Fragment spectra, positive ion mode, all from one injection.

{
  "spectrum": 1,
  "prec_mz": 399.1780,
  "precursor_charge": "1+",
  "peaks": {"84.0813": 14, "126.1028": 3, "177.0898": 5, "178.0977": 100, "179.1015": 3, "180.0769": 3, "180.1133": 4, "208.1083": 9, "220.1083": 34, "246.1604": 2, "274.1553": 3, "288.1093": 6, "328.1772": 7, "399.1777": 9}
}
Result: Fragments with one fitting formula: 84.0813 C5H10N+. No confident formula. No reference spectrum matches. tR 162 s.

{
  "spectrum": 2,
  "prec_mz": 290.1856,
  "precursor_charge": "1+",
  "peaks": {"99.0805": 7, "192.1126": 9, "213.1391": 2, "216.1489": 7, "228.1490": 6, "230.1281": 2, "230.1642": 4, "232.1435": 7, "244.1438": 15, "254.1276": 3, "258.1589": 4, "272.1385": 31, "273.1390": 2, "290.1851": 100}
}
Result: Fragments with one fitting formula: 99.0805 C6H11O+. No confident formula. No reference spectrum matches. tR 163 s.

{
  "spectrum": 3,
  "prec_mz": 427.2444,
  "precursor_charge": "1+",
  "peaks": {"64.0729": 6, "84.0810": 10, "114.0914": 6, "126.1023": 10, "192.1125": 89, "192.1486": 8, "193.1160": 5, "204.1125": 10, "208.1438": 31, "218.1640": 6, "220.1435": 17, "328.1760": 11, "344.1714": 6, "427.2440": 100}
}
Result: Fragments with one fitting formula: 114.0914 C6H12NO+, 84.0810 C5H10N+. No confident formula. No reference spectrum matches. tR 163 s.

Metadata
Organism: Euphorbiaceae
Instrument: Q-Exactive Plus
Preparation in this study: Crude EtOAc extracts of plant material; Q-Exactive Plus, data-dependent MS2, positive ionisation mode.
Method: Q-Exactive Plus, ddMS2, positive mode
Material: plant crude extract
Extract: ethyl acetate
Setting: New Caledonia
Project: New Caledonian Euphorbiaceae part1
